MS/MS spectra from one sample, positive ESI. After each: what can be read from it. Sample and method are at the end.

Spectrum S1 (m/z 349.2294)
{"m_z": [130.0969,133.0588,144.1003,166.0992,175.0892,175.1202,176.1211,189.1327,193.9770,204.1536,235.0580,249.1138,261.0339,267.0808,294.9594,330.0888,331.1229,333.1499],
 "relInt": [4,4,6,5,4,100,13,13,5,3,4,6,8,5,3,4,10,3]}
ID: Ion formula C12H29N8O4+; adduct and structure open. A better scan would help confirm this. Retention 0.3 min.

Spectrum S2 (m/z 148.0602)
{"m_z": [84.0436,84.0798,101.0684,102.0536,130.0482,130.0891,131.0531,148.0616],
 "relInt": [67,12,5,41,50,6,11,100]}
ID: Losses from the precursor: H2O to 130.0482, CH2O2 to 102.0536, CH2O2 + H2O to 84.0436. Low-mass fragments fit 102.0536 C4H8NO2+. Retention 0.3 min.

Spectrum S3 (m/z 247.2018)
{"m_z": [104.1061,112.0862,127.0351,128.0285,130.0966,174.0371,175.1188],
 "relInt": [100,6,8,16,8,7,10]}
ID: Low-mass fragments fit 104.1061 C5H14NO+. Tentative formulas, best first: C12H27N2O3+, score 0.13. Retention 0.3 min.

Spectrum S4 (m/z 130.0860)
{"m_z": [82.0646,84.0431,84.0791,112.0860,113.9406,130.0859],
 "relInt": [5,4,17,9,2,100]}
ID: Ion C6H12NO2+, likely [M+H]+ of C6H11NO2; structure open. Retention 0.3 min.
Assigned peaks: 82.0646: C5H8N+ loss of CH4O2; 84.0431: C4H6NO+ loss of C2H6O; 84.0791: C5H10N+ loss of CH2O2; 130.0859: C6H12NO2+ (precursor)
Chance of each structure for C6H11NO2 [M+H]+: N-Methyl-L-proline, CN1CCCC1C(=O)O: 26%; not listed: 74%

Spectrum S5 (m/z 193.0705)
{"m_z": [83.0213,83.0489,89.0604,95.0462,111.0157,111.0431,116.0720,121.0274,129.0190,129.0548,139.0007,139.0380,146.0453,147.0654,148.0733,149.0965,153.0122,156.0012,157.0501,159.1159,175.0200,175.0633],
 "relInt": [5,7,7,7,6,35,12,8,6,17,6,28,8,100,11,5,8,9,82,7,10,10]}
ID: [M+H]+ of C7H12O6; a weak lead is Quinic acid, O=C(O)C1(O)CC(O)C(O)C(O)C1 or something close to it. Class: Organooxygen compounds. Retention 0.3 min.
Assigned peaks: 83.0489: C5H7O+ loss of C2H6O5; 89.0604: C4H9O2+ loss of C3H4O4; 111.0431: C6H7O2+ loss of CH6O4; 121.0274: C7H5O2+ loss of H8O4; 129.0190: C5H5O4+ loss of C2H8O2; 129.0548: C6H9O3+ loss of CH2O2 + H2O; 139.0380: C7H7O3+ loss of 3 H2O; 147.0654: C6H11O4+ loss of CH2O2; 157.0501: C7H9O4+ loss of 2 H2O
Chance of each structure for C7H12O6 [M+H]+: Quinic acid, O=C(O)C1(O)CC(O)C(O)C(O)C1: 45%; 4,5-dihydroxy-6-(hydroxymethyl)oxane-2-carboxylic acid, O=C(O)C1CC(O)C(O)C(CO)O1: 6%; 1,2,3,4-tetrahydroxycyclohexane-1-carboxylic acid, O=C(O)C1(O)CCC(O)C(O)C1O: 4%; not listed: 45%

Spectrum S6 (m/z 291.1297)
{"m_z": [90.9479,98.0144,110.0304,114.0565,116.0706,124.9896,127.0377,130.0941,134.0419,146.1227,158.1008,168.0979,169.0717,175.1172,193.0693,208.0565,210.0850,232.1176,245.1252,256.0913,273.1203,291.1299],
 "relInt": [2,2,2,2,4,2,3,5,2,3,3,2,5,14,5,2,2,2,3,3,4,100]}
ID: Tentative composition C10H19N4O6+. Retention 0.3 min.
Assigned peaks: 116.0706: C5H10NO2+ loss of C5H9N3O4; 127.0377: C6H7O3+ loss of C4H12N4O3; 168.0979: C4H14N3O4+ loss of C6H5NO2; 175.1172: C6H15N4O2+ loss of C4H4O4; 193.0693: C7H13O6+ loss of C3H6N4; 208.0565: C5H10N3O6+ loss of C5H9N; 210.0850: C9H12N3O3+ loss of CH7NO3; 245.1252: C9H17N4O4+ loss of CH2O2; 256.0913: C10H14N3O5+ loss of H2O + NH3; 273.1203: C10H17N4O5+ loss of H2O; 291.1299: C10H19N4O6+ (precursor)
Chance of each structure for C10H18N4O6 [M+H]+: Argininosuccinic acid, N=C(NCCCC(N)C(=O)O)NC(CC(=O)O)C(=O)O: 30%; NC(N)=NCCCC(NC(CC(=O)O)C(=O)O)C(=O)O: 10%; N2-(3-Carboxy-2-hydroxy-1-oxopropyl)arginine, N=C(N)NCCCC(NC(=O)C(O)CC(=O)O)C(=O)O: 7%; N=C(N)NCCCC(NC(=O)CC(O)C(=O)O)C(=O)O: 5%; not listed: 48%

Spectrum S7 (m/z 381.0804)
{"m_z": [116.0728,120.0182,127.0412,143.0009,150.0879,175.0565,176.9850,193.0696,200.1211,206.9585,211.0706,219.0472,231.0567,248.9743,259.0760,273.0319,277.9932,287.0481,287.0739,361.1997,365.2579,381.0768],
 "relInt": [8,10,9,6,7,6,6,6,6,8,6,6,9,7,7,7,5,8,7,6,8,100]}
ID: Tentative composition C12H22KO11+. Another ion of the same compound would help confirm this. Retention 0.3 min.

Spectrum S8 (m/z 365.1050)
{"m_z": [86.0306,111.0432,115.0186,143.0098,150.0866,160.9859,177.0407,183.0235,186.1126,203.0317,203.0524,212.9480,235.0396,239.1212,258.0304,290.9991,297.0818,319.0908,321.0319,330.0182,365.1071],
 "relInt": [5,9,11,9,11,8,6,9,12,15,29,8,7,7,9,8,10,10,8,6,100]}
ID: Tentative composition C12H22NaO11+. Retention 0.4 min.
Assigned peaks: 111.0432: C6H7O2+; 203.0524: C6H12NaO6+ loss of C6H10O5; 212.9480: CH2NaO11+ loss of C11H20; 235.0396: C6H12NaO8+ loss of C6H10O3; 297.0818: C10H17O10+ loss of C2H5NaO; 365.1071: C12H22NaO11+ (precursor)

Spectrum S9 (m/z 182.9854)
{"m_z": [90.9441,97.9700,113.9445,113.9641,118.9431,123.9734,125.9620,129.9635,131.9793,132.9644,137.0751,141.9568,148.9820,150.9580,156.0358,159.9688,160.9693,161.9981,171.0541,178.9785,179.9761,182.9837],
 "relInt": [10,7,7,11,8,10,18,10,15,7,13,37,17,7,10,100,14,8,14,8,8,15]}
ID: Tentative composition C9H4NaOS+. A better scan would help confirm this. Some main peaks are unassigned, so the spectrum may be mixed. Retention 0.4 min.

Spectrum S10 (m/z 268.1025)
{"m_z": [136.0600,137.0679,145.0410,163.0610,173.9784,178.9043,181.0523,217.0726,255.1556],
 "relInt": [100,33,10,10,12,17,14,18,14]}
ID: Losses from the precursor: C5H8O4 to 136.0600. Tentative formulas, best first: C9H18NO8+, score 0.22. Retention 0.5 min.

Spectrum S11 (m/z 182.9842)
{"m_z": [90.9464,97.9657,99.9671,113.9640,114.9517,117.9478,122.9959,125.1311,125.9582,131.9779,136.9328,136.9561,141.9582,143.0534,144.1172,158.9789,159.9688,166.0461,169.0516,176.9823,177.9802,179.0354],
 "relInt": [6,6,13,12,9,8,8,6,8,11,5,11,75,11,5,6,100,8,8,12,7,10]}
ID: Likely inorganic or metal-containing ion. A better scan would help confirm this. Retention 1.0 min.

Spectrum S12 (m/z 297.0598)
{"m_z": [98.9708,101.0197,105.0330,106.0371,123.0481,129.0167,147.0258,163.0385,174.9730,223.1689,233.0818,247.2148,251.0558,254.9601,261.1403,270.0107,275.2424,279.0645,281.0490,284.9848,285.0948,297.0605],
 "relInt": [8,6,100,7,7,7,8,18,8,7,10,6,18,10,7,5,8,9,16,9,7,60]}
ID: Ion C13H13O8+, likely [M+H]+ of C13H12O8; structure open. A better scan would help confirm this. Retention 1.2 min.
Assigned peaks: 105.0330: C7H5O+ loss of C6H8O7; 129.0167: C5H5O4+ loss of C8H8O4; 163.0385: C9H7O3+ loss of C4H6O5; 251.0558: C12H11O6+ loss of CH2O2; 297.0605: C13H13O8+ (precursor)
Chance of each structure for C13H12O8 [M+H]+: 2-(2-benzoyloxy-2-oxoethyl)-2-hydroxybutanedioic acid, O=C(O)CC(O)(CC(=O)OC(=O)c1ccccc1)C(=O)O: 8%; 2-benzoyloxypropane-1,2,3-tricarboxylic acid, O=C(O)CC(CC(=O)O)(OC(=O)c1ccccc1)C(=O)O: 5%; not listed: 87%

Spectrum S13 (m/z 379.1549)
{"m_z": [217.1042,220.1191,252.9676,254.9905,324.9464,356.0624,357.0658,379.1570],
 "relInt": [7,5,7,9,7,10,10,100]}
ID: Tentative composition C14H28NaO10+. Another ion of the same compound would help confirm this. Retention 1.2 min.

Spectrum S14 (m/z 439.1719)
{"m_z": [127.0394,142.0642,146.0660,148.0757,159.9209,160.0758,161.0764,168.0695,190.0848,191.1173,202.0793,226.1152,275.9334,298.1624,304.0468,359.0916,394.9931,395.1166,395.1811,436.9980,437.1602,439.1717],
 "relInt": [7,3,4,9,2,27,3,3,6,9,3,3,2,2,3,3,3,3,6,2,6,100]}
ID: Ion C20H27N2O9+, likely [M+H]+ of C20H26N2O9; structure open. A better scan would help confirm this. Retention 1.3 min.
Assigned peaks: 127.0394: C6H7O3+; 142.0642: C10H8N+; 148.0757: C9H10NO+; 160.0758: C10H10NO+; 190.0848: C11H12NO2+; 191.1173: C11H15N2O+; 298.1624: C15H24NO5+ loss of C5H3NO4; 395.1811: C19H27N2O7+ loss of CO2; 439.1717: C20H27N2O9+ (precursor)
Chance of each structure for C20H26N2O9 [M+H]+: CNCCc1c[nH]c2ccc(OC3OC(COC(=O)CC(=O)O)C(O)C(O)C3O)cc12 (in silico): 16%; not listed: 84%

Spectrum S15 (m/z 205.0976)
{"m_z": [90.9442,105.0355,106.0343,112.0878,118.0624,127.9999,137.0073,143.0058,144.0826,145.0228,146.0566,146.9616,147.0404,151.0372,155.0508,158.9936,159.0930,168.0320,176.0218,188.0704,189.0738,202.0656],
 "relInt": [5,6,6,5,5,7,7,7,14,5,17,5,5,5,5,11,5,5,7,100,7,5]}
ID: Ion C11H13N2O2+, likely [M+H]+ of C11H12N2O2; structure open. Retention 1.3 min.
Assigned peaks: 188.0704: C11H10NO2+ loss of NH3
Chance of each structure for C11H12N2O2 [M+H]+: 2-(1H-indol-3-ylmethylamino)acetic acid, O=C(O)CNCc1c[nH]c2ccccc12: 12%; Tryptophan, NC(Cc1c[nH]c2ccccc12)C(=O)O: 5%; not listed: 83%

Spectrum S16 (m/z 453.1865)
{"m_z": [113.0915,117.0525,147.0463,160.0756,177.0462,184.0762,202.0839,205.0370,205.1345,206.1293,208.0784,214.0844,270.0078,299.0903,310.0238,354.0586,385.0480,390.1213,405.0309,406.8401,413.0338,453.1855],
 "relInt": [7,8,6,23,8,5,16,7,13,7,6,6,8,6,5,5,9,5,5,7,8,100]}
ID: Ion formula C21H29N2O9+; adduct and structure open. A better scan would help confirm this. Retention 1.3 min.

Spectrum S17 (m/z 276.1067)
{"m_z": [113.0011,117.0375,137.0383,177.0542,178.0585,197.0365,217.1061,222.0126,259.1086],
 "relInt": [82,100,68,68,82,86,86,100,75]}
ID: Tentative composition C11H18NO7+. A better scan would help confirm this. Retention 1.3 min.

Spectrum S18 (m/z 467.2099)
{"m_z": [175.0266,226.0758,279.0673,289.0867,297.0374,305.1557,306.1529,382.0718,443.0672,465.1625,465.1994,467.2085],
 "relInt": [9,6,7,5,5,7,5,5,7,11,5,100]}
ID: Ion formula C18H36NaO12+; adduct and structure open. Another ion of the same compound would help confirm this. Retention 1.4 min.

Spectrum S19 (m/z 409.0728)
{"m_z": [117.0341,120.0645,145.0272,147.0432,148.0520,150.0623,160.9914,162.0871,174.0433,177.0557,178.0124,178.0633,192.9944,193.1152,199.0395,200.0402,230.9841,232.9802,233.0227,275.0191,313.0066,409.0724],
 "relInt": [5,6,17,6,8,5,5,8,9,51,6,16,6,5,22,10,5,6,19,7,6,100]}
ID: Ion formula C16H18NaO11+; adduct and structure open. A better scan would help confirm this. Retention 1.5 min.
Assigned peaks: 117.0341: C8H5O+; 145.0272: C9H5O2+; 147.0432: C9H7O2+; 160.9914: CH5O9+; 192.9944: C3H6NaO8+; 199.0395: C12H7O3+; 275.0191: C13H7O7+ loss of C3H11NaO4; 409.0724: C16H18NaO11+ (precursor)

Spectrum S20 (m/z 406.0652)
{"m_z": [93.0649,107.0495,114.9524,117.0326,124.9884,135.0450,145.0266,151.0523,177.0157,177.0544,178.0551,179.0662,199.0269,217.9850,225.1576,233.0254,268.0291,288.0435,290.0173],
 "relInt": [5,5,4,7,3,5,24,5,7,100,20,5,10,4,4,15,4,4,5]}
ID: Tentative formulas, best first: C13H17N3O10P+, score 0.10. Retention 1.5 min.

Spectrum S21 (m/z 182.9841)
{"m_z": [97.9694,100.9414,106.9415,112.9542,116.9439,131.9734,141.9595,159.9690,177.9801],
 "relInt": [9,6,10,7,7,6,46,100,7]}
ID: Likely inorganic or metal-containing ion. Retention 1.5 min.

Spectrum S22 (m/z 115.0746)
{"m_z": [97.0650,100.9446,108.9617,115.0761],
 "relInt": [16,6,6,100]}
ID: Tentative composition C6H11O2+. Retention 1.5 min.
Assigned peaks: 97.0650: C6H9O+ loss of H2O; 115.0761: C6H11O2+ (precursor)

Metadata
Sample origin: Citrus sinensis
Instrument: maXis 4G
This injection: material: leaf; extract: ethanol (100%)
Title: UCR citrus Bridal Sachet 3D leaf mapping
Keywords: citrus, orange, HLB, greening, leaf
